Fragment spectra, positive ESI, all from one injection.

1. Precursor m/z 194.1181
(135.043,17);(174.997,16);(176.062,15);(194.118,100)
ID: Best ion formula, uncertain: C11H16NO2+. RT = 4.3 min

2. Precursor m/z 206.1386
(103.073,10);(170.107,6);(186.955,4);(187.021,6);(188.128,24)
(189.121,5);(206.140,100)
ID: Best ion formula, uncertain: C9H20NO4+. RT = 4.3 min

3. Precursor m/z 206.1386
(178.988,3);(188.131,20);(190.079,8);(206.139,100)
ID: Ion formula C9H20NO4+; adduct and structure open. A better scan would help confirm this. RT = 4.4 min

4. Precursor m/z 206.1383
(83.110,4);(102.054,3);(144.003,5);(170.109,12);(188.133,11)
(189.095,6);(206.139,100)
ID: Best ion formula, uncertain: C9H20NO4+. A better scan would help confirm this. RT = 4.4 min

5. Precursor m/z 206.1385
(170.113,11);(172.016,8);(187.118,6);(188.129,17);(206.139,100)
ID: Ion C9H20NO4+, likely [M+H]+ of C9H19NO4; structure open. RT = 4.4 min.
Structure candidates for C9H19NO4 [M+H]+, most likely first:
  Dexpanthenol, CC(C)(CO)C(O)C(=O)NCCCO, p=0.26
  2-propylazepane-3,4,5,6-tetrol, CCCC1NCC(O)C(O)C(O)C1O, p=0.06
  CCCC(O)C1NC(CO)C(O)C1O, p=0.04
  not listed, p=0.64
Peak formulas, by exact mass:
  206.139 = C9H20NO4+ precursor
  188.129 = C9H18NO3+

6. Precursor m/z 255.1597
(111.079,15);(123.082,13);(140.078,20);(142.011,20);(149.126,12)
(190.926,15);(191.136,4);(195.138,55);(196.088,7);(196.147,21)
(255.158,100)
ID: Ion C14H23O4+, likely [M+H]+ of C14H22O4; structure open. A better scan would help confirm this. RT = 4.5 min.
Peak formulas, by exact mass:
  255.158 = C14H23O4+ precursor
  195.138 = C12H19O2+
  123.082 = C8H11O+
  111.079 = C7H11O+

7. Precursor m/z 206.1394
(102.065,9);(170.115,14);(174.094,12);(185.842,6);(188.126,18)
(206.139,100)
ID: Ion formula C9H20NO4+; adduct and structure open. A better scan would help confirm this. RT = 4.6 min

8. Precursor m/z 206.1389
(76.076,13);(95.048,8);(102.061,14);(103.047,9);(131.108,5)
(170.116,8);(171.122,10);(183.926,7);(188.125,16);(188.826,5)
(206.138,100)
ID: Ion formula C9H20NO4+; adduct and structure open. RT = 4.6 min

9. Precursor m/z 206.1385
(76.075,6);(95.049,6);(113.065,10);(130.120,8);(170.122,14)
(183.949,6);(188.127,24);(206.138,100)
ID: [M+H]+ of C9H19NO4; best candidate, uncertain: Dexpanthenol, CC(C)(CO)C(O)C(=O)NCCCO. RT = 4.7 min

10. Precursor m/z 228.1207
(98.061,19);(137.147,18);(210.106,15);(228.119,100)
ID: Ion formula C9H19NNaO4+; adduct and structure open. This ion alone may not settle the call. RT = 4.8 min

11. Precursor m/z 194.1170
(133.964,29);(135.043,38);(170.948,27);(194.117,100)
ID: Best ion formula, uncertain: C11H16NO2+. RT = 4.9 min

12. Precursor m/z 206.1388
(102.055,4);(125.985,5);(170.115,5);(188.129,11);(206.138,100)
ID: [M+H]+ of C9H19NO4; best candidate, uncertain: Dexpanthenol, CC(C)(CO)C(O)C(=O)NCCCO. A better scan would help confirm this. RT = 5.0 min.
Structure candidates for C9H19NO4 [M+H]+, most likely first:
  Dexpanthenol, CC(C)(CO)C(O)C(=O)NCCCO, p=0.52
  not listed, p=0.48
Peak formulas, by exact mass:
  206.138 = C9H20NO4+ precursor
  188.129 = C9H18NO3+
  102.055 = C4H8NO2+

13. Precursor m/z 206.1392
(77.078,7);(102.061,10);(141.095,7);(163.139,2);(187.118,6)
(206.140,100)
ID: Best ion formula, uncertain: C9H20NO4+. A better scan would help confirm this. RT = 5.0 min

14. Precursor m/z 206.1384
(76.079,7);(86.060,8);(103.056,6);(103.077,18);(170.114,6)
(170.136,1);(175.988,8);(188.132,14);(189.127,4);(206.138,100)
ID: [M+H]+ of C9H19NO4; best candidate, uncertain: Dexpanthenol, CC(C)(CO)C(O)C(=O)NCCCO. RT = 5.0 min

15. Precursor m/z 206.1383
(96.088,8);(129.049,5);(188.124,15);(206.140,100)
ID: Ion formula C9H20NO4+; adduct and structure open. A better scan would help confirm this. RT = 5.0 min

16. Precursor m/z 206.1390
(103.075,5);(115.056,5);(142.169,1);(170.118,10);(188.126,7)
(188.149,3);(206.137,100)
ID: [M+H]+ of C9H19NO4; best candidate, uncertain: Dexpanthenol, CC(C)(CO)C(O)C(=O)NCCCO. RT = 5.1 min.
Structure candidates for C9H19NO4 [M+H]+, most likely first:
  Dexpanthenol, CC(C)(CO)C(O)C(=O)NCCCO, p=0.56
  2-(hydroxymethyl)-6-propylpiperidine-3,4,5-triol, CCCC1NC(CO)C(O)C(O)C1O, p=0.04
  not listed, p=0.40
Peak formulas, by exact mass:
  206.137 = C9H20NO4+ precursor
  188.126 = C9H18NO3+
  170.118 = C9H16NO2+
  103.075 = C5H11O2+

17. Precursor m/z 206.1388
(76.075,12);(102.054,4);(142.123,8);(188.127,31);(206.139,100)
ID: Tentatively Dexpanthenol, CC(C)(CO)C(O)C(=O)NCCCO or a related isomer (C9H19NO4, [M+H]+). RT = 5.1 min.
Structure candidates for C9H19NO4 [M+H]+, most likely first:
  Dexpanthenol, CC(C)(CO)C(O)C(=O)NCCCO, p=0.32
  not listed, p=0.68
Peak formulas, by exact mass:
  206.139 = C9H20NO4+ precursor
  188.127 = C9H18NO3+
  142.123 = C8H16NO+
  102.054 = C4H8NO2+
  76.075 = C3H10NO+

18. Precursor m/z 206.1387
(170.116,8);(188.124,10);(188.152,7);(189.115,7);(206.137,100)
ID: Best ion formula, uncertain: C9H20NO4+. RT = 5.1 min

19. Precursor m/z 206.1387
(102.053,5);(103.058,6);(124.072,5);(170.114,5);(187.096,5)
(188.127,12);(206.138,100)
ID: Ion C9H20NO4+, likely [M+H]+ of C9H19NO4; structure open. RT = 5.1 min

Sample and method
Acquired on: maXis
This injection: run type: blank
Study: skin swabs
Tags: skin swabs, lesions
